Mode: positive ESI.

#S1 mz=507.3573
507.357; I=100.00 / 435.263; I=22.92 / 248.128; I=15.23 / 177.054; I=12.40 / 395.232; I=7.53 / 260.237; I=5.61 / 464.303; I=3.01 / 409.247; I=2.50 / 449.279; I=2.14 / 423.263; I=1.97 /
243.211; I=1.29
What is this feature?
Ion formula probably C32H47N2O3+. This ion alone may not settle the call. Confidence 0.75. RT = 6.8 min.
Annotated peaks: 177.054 C10H9O3+; 243.211 C18H27+; 248.128 C14H18NO3+; 260.237 C18H30N+; 395.232 C24H31N2O3+; 435.263 C27H35N2O3+ (loss of C5H12); 449.279 C28H37N2O3+ (loss of C4H10); 464.303 C29H40N2O3+•; 507.357 C32H47N2O3+ precursor

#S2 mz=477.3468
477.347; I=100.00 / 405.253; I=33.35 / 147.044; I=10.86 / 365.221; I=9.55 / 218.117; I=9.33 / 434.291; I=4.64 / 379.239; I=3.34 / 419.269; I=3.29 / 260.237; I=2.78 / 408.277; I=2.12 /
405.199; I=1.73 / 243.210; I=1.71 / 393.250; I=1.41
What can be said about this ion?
Ion formula probably C31H45N2O2+. Confidence 0.63. RT = 6.9 min.
Annotated peaks: 147.044 C9H7O2+; 218.117 C13H16NO2+; 260.237 C18H30N+; 379.239 C24H31N2O2+ (loss of C7H14); 405.253 C26H33N2O2+ (loss of C5H12); 419.269 C27H35N2O2+ (loss of C4H10); 477.347 C31H45N2O2+ precursor

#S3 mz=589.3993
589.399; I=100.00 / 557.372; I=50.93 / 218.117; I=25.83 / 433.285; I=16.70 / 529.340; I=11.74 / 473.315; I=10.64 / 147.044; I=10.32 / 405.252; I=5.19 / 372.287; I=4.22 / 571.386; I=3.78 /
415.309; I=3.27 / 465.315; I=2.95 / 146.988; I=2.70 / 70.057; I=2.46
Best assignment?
Ion formula probably C37H53N2O4+. Confidence 0.51. RT = 6.9 min.
Annotated peaks: 147.044 C9H7O2+; 218.117 C13H16NO2+; 433.285 C28H37N2O2+; 465.315 C34H41O+; 557.372 C36H49N2O3+ (loss of CH4O); 589.399 C37H53N2O4+ precursor

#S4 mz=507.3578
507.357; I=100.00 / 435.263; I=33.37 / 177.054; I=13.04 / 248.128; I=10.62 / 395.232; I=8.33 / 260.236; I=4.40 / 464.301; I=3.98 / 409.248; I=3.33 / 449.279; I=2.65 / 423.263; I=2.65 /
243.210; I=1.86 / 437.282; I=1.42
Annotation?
Ion formula probably C32H47N2O3+. This ion alone may not settle the call. Confidence 0.69. RT = 6.9 min.
Annotated peaks: 177.054 C10H9O3+; 248.128 C14H18NO3+; 409.248 C25H33N2O3+ (loss of C7H14); 435.263 C27H35N2O3+ (loss of C5H12); 449.279 C28H37N2O3+ (loss of C4H10); 507.357 C32H47N2O3+ precursor

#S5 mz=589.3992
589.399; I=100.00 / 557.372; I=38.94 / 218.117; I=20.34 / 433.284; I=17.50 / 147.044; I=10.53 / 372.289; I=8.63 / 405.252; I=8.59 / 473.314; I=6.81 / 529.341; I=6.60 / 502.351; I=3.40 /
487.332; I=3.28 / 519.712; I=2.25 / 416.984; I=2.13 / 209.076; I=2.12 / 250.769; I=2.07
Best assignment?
Ion formula probably C37H53N2O4+. Confidence 0.51. RT = 6.9 min.
Annotated peaks: 147.044 C9H7O2+; 218.117 C13H16NO2+; 372.289 C24H38NO2+; 433.284 C28H37N2O2+; 487.332 C32H43N2O2+; 557.372 C36H49N2O3+ (loss of CH4O); 589.399 C37H53N2O4+ precursor

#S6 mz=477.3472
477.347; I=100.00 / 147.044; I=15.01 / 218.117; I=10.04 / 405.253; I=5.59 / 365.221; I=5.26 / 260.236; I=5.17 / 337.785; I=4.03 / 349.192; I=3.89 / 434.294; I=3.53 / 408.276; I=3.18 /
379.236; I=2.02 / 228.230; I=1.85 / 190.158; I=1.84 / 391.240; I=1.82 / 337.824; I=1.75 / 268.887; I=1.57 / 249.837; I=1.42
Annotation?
Ion formula probably C31H45N2O2+. RT = 6.9 min

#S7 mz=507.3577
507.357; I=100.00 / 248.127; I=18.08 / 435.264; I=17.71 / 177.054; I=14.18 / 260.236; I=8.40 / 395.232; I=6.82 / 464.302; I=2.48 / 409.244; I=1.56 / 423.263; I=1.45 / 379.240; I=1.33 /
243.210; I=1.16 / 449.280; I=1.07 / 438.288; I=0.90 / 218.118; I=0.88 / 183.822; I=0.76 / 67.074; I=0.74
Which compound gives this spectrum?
Ion formula probably C32H47N2O3+. This ion alone may not settle the call. Confidence 0.72. RT = 6.9 min.
Annotated peaks: 177.054 C10H9O3+; 218.118 C13H16NO2+; 243.210 C18H27+; 248.127 C14H18NO3+; 379.240 C24H31N2O2+; 435.264 C27H35N2O3+ (loss of C5H12); 449.280 C28H37N2O3+ (loss of C4H10); 507.357 C32H47N2O3+ precursor

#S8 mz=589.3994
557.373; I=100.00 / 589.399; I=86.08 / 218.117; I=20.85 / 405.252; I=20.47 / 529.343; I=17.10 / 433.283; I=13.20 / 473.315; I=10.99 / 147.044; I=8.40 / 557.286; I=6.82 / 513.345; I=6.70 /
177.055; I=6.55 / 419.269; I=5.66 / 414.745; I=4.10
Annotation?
Ion formula probably C37H53N2O4+. Confidence 0.51. RT = 6.9 min.
Annotated peaks: 147.044 C9H7O2+; 177.055 C10H9O3+; 218.117 C13H16NO2+; 419.269 C27H35N2O2+; 529.343 C34H45N2O3+ (loss of C3H8O); 557.373 C36H49N2O3+ (loss of CH4O); 589.399 C37H53N2O4+ precursor

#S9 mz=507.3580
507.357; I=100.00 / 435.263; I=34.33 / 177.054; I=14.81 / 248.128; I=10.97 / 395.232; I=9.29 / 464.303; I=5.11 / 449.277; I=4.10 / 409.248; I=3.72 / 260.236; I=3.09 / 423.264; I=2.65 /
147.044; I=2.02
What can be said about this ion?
Ion formula probably C32H47N2O3+. This ion alone may not settle the call. RT = 6.9 min

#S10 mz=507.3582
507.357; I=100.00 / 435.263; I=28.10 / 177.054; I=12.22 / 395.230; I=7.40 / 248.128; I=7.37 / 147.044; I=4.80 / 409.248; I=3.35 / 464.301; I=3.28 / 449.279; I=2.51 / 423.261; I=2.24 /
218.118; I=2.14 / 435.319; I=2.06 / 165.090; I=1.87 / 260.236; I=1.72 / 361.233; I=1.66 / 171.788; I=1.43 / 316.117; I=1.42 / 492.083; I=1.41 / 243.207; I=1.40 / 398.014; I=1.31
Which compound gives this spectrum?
Candidate ion formulas, none certain: C32H47N2O3+ 0.24. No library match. RT = 6.9 min

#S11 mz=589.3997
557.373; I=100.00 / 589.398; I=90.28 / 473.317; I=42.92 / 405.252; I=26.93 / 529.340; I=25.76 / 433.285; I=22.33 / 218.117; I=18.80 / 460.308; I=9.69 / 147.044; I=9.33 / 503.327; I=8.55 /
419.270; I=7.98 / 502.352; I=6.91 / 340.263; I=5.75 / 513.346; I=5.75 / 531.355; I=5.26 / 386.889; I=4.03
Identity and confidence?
Ion formula probably C37H53N2O4+. Confidence 0.51. RT = 6.9 min.
Annotated peaks: 147.044 C9H7O2+; 218.117 C13H16NO2+; 340.263 C23H34NO+; 419.270 C27H35N2O2+; 433.285 C28H37N2O2+; 473.317 C31H41N2O2+; 503.327 C32H43N2O3+ (loss of C5H10O); 557.373 C36H49N2O3+ (loss of CH4O); 589.398 C37H53N2O4+ precursor

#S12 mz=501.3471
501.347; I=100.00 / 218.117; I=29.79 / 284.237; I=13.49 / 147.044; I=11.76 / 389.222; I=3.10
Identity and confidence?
Candidate ion formulas, none certain: C33H45N2O2+ 0.82. The first would be C33H44N2O2 as [M+H]+. Assuming C33H45N2O2+: peaks explained: 389.222 C25H29N2O2+, 284.237 C20H30N+, 218.117 C13H16NO2+, 147.044 C9H7O2+. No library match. RT = 6.9 min

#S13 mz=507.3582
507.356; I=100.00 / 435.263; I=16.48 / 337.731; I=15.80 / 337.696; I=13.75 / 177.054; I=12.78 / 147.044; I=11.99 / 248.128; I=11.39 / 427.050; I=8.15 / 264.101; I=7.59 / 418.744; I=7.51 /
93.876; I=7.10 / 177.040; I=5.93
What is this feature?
Ion formula probably C32H47N2O3+. This ion alone may not settle the call. RT = 6.9 min

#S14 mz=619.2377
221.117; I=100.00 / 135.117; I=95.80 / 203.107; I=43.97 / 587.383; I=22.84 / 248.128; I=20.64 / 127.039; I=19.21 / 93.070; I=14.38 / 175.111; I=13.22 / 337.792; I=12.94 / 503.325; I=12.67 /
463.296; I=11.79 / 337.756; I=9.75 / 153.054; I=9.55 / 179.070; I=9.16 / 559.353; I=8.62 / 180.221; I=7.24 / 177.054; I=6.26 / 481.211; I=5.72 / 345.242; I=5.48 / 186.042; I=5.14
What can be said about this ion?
Low-mass fragments fit 153.054 C8H9O3+, 135.117 C10H15+, 127.039 C6H7O3+, 93.070 C7H9+. Formula: undetermined. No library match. RT = 6.9 min

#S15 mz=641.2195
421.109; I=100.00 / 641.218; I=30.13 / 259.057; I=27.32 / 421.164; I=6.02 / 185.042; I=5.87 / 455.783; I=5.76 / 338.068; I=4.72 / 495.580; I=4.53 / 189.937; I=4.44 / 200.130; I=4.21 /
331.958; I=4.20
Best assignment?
Ion formula probably C31H38NaO13+. This ion alone may not settle the call. RT = 6.9 min

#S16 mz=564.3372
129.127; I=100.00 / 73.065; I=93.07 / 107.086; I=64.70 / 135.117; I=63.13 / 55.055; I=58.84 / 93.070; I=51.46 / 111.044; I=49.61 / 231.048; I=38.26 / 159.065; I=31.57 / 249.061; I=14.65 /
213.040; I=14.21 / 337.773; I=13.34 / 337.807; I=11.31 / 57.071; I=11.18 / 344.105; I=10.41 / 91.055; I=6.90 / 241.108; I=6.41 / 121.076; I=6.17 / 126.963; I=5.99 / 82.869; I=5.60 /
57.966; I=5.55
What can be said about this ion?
Ion formula probably C27H50NO11+. Confidence 0.51. RT = 7.0 min.
Annotated peaks: 55.055 C4H7+; 57.071 C4H9+; 73.065 C4H9O+; 91.055 C7H7+; 93.070 C7H9+; 107.086 C8H11+; 111.044 C6H7O2+; 129.127 C8H17O+; 135.117 C10H15+; 159.065 C7H11O4+; 213.040 C9H9O6+; 241.108 C12H17O5+; 249.061 C9H13O8+

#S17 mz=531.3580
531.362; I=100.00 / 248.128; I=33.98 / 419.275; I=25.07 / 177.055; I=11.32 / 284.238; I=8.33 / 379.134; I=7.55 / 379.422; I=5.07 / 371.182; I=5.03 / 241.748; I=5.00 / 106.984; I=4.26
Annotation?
Candidate ion formulas, none certain: C34H47N2O3+ 0.35. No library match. RT = 7.0 min

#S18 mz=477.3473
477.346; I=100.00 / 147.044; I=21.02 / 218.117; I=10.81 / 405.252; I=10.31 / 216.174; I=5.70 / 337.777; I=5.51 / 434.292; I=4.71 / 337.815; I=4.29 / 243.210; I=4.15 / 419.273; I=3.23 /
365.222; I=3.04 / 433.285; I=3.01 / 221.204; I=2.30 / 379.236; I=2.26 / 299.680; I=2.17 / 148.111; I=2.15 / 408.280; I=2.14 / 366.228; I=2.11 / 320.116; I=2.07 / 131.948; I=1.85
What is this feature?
Ion formula probably C31H45N2O2+. Confidence 0.63. RT = 7.0 min.
Annotated peaks: 147.044 C9H7O2+; 148.111 C10H14N+; 216.174 C15H22N+; 218.117 C13H16NO2+; 365.222 C23H29N2O2+; 408.280 C31H36+•; 433.285 C28H37N2O2+ (loss of C3H8); 434.292 C28H38N2O2+•; 477.346 C31H45N2O2+ precursor

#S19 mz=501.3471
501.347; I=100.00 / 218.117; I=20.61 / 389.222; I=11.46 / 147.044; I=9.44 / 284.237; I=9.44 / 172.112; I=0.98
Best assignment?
Candidate ion formulas, none certain: C33H45N2O2+ 0.42. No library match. RT = 7.0 min

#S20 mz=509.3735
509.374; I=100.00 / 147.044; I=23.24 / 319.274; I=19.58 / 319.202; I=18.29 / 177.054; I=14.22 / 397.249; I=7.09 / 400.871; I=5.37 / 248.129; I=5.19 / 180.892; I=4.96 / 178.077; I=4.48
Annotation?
Ion formula probably C32H49N2O3+. Confidence 0.74. RT = 7.0 min.
Annotated peaks: 147.044 C9H7O2+; 177.054 C10H9O3+; 319.202 C18H27N2O3+; 319.274 C20H35N2O+; 397.249 C24H33N2O3+; 509.374 C32H49N2O3+ precursor

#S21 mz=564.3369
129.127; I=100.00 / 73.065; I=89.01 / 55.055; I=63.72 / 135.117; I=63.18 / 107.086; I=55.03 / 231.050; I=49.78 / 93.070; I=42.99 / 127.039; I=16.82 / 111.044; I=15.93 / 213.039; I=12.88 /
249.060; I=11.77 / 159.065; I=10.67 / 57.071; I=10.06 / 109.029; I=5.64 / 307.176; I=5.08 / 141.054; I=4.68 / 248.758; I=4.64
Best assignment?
Ion formula probably C27H50NO11+. Confidence 0.51. RT = 7.0 min.
Annotated peaks: 55.055 C4H7+; 57.071 C4H9+; 73.065 C4H9O+; 93.070 C7H9+; 107.086 C8H11+; 109.029 C6H5O2+; 111.044 C6H7O2+; 127.039 C6H7O3+; 129.127 C8H17O+; 135.117 C10H15+; 141.054 C7H9O3+; 159.065 C7H11O4+; 213.039 C9H9O6+; 231.050 C9H11O7+; 249.060 C9H13O8+; 307.176 C14H27O7+

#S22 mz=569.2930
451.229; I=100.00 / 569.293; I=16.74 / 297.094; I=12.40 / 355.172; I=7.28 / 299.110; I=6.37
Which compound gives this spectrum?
Candidate ion formulas, none certain: C27H46NaO11+ 0.58; C33H45O6S+ 0.41. The first would be C27H46O11 as [M+Na]+. Assuming C27H46NaO11+: main product ions: 451.229 C22H36NaO8+, 355.172 C16H28NaO7+, 299.110 C12H20NaO7+, 297.094 C12H18NaO7+. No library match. RT = 7.0 min

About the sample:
Source: Citrus limonia
Acquired on: Orbitrap Fusion
Run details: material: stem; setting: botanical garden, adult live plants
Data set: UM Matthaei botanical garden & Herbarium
Keywords: Plant peptides
